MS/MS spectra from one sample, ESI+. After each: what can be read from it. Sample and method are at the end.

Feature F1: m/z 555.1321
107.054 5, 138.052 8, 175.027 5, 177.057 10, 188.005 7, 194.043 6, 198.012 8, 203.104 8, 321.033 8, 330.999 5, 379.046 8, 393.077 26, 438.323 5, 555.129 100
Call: Mass differences fit C6H10O5 to 393.077. No formula scored well. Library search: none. It comes off at 78 s.

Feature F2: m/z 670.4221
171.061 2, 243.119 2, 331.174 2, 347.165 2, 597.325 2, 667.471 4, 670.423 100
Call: Composition C28H64NO16+; not identified further. This ion alone may not settle the call. It comes off at 768 s.

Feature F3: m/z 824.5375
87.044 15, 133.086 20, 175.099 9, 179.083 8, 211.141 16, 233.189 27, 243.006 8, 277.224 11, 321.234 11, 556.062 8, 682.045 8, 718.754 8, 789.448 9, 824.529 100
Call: Low-mass fragments fit 87.044 C4H7O2+. No formula scored well. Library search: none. It comes off at 492 s.

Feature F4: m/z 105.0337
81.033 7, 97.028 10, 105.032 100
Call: Tentative composition C7H5O+. Possibly formed in the source. It comes off at 92 s.

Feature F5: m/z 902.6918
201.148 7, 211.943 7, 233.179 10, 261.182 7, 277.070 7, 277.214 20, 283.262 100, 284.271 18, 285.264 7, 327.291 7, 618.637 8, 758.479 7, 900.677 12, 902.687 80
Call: Tentative composition C50H96NO12+. Confidence 0.60. It comes off at 745 s.
Annotated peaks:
902.687 = C50H96NO12+ precursor
283.262 = C18H35O2+
277.214 = C18H29O2+
277.070 = C14H13O6+
261.182 = C17H25O2+
201.148 = C11H21O3+

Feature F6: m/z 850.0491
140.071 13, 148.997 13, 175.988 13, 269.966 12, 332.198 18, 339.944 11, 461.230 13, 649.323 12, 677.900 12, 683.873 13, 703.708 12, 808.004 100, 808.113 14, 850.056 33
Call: Mass differences fit C3H6 to 808.004. Low-mass fragments fit 140.071 C7H10NO2+. No formula scored well. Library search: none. It comes off at 351 s.

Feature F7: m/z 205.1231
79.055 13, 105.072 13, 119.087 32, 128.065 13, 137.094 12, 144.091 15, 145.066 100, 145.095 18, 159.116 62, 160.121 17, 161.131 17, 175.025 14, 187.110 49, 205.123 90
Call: Composition C13H17O2+; not identified further. It comes off at 112 s.

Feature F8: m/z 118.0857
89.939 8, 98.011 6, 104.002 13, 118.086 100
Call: Tentative composition C5H12NO2+. It comes off at 51 s.

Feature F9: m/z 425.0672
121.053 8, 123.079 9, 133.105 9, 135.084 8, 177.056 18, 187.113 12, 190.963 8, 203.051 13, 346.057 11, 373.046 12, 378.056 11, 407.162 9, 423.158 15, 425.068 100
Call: Tentative composition C16H18NaO12+. This ion alone may not settle the call. It comes off at 95 s.

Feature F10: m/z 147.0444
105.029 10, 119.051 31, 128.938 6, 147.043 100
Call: Tentative composition C9H7O2+. It comes off at 84 s.

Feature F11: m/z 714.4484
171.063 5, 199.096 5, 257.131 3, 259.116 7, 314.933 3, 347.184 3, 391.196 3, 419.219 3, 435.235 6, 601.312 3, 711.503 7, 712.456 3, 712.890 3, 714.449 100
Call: No formula scored well. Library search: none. It comes off at 541 s.

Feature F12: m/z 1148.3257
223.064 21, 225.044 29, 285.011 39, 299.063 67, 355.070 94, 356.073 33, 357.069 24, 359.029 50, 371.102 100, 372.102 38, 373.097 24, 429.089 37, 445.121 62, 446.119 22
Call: Likely siloxane background ion. Confidence 0.95. It comes off at 816 s.

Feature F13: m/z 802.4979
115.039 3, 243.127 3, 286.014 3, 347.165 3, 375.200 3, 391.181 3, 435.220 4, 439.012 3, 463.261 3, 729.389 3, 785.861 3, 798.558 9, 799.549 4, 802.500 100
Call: No formula scored well. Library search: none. It comes off at 549 s.

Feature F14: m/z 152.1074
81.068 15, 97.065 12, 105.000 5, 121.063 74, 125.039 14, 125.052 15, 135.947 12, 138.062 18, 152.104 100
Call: Formula candidates: C9H14NO+, score 0.36. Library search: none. It comes off at 33 s.

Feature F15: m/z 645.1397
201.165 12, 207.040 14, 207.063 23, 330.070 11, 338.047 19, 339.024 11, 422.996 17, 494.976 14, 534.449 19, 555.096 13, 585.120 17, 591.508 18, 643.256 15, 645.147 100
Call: Tentative composition C28H30NaO16+. A better scan would help confirm this. Confidence 0.79. It comes off at 180 s.
Annotated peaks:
645.147 = C28H30NaO16+ precursor
585.120 = C26H26NaO14+
207.040 = C12H8NaO2+

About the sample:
Organism or sample type: Citrus sinensis
Mass spectrometer: maXis 4G
Extract: ethanol (100%)
Material: leaf
Title: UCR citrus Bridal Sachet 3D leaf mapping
